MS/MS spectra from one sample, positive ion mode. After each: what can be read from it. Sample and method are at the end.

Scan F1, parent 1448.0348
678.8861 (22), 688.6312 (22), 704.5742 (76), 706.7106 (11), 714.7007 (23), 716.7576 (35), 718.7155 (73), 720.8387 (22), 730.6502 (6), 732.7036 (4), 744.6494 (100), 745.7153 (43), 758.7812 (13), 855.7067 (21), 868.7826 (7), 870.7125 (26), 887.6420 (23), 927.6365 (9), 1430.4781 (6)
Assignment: Best ion formula, uncertain: C82H149N2O14P2+. Another ion of the same compound would help confirm this. Much of the strong signal is not assigned to this ion. It comes off at 2580 s.

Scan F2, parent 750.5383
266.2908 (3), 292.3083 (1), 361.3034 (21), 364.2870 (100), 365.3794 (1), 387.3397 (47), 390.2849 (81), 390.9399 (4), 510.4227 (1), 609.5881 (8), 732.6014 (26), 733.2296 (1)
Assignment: Best ion formula, uncertain: C43H77NO7P+. This scan alone may not settle the call. It comes off at 2589 s.

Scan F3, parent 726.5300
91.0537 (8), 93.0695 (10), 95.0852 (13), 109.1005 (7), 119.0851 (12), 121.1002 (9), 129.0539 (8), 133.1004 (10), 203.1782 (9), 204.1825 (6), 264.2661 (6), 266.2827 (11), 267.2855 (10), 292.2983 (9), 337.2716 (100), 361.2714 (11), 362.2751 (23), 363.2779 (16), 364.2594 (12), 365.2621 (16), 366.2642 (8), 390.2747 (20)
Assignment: Low-mass fragments fit 133.1004 C10H13+, 129.0539 C6H9O3+, 121.1002 C9H13+, 119.0851 C9H11+, 109.1005 C8H13+, 95.0852 C7H11+, 93.0695 C7H9+, 91.0537 C7H7+. It comes off at 2622 s.

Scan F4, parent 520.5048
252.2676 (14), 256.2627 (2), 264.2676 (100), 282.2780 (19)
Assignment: Fragments: 282.2780 C18H36NO+, 264.2676 C18H34N+. A weak lead: Cer 34:1;O2, C34H67NO3, [M+H-H2O]+. It comes off at 2632 s.

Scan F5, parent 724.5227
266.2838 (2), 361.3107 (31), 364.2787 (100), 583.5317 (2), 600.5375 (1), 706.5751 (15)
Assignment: The ion is C41H75NO7P+. This scan alone may not settle the call. It comes off at 2636 s.

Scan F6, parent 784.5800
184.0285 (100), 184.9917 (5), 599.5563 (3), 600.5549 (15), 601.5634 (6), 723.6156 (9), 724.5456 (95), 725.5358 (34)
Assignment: Best ion formula, uncertain: C44H83NO8P+. This scan alone may not settle the call. It comes off at 2641 s.

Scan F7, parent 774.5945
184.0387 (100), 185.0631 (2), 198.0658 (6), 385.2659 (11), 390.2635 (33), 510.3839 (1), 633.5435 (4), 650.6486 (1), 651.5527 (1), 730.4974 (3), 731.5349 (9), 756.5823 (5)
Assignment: Best ion formula, uncertain: C43H85NO8P+. This scan alone may not settle the call. It comes off at 2645 s.

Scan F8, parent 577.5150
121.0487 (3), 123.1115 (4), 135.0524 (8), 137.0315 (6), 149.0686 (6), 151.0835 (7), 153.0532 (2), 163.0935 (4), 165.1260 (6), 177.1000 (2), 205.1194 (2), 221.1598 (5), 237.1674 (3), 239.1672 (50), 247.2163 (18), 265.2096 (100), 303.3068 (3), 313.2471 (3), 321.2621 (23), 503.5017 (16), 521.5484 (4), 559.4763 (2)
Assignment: The ion is C37H69O4+. This scan alone may not settle the call. Much of the strong signal is not assigned to this ion. It comes off at 2668 s.

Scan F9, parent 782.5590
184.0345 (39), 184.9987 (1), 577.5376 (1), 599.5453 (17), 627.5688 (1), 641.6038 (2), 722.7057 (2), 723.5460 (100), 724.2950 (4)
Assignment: Best ion formula, uncertain: C42H82NNaO8P+. This scan alone may not settle the call. Much of the strong signal is not assigned to this ion. It comes off at 2673 s.

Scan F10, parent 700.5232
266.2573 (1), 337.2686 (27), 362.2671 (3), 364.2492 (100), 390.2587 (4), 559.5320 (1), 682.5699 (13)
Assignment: The ion is C39H75NO7P+. Class: Glycerophospholipids. This scan alone may not settle the call. It comes off at 2676 s.

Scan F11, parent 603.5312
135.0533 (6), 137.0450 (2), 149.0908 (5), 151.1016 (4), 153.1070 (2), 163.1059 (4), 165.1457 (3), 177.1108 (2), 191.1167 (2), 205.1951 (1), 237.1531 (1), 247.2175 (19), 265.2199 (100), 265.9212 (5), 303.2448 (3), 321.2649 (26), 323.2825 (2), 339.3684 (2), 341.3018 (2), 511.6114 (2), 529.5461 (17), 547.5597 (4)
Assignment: The ion is C39H71O4+. This scan alone may not settle the call. Much of the strong signal is not assigned to this ion. It comes off at 2682 s.

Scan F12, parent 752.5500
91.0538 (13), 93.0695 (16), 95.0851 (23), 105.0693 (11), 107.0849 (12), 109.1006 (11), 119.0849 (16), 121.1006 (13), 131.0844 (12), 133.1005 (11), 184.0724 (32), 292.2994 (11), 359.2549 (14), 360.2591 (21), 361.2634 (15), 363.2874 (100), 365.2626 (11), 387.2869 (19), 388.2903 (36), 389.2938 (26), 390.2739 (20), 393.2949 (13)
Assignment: Low-mass fragments fit 133.1005 C10H13+, 131.0844 C10H11+, 121.1006 C9H13+, 119.0849 C9H11+, 107.0849 C8H11+, 95.0851 C7H11+, 93.0695 C7H9+, 91.0538 C7H7+. It comes off at 2708 s.

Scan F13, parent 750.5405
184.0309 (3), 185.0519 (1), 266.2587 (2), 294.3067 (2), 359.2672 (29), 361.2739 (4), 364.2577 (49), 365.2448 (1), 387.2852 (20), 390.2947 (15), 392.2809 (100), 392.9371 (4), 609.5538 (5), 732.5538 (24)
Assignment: Best ion formula, uncertain: C43H77NO7P+. It comes off at 2713 s.

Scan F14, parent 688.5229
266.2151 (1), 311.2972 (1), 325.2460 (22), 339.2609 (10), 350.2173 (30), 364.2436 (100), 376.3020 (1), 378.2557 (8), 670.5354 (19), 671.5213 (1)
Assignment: The ion is C38H75NO7P+. This scan alone may not settle the call. It comes off at 2723 s.

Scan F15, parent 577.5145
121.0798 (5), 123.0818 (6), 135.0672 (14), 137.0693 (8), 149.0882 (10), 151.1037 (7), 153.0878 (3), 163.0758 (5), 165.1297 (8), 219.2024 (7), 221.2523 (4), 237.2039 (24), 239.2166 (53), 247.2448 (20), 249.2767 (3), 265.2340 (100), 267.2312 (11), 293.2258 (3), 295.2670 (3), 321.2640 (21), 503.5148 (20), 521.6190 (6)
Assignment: The ion is C37H69O4+. This scan alone may not settle the call. It comes off at 2730 s.

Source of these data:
Organism or sample type: Homo sapiens
Acquired on: LTQ Orbitrap Velos
Preparation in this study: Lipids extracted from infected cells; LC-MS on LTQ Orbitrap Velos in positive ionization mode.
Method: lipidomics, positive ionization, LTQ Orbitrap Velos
Material: cells
Dose: MOI 5
Treatment: icSARS-CoV infection
Strain: 2B4
Time: 48 h post-infection
Title: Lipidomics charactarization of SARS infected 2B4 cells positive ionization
Keywords: proteomics
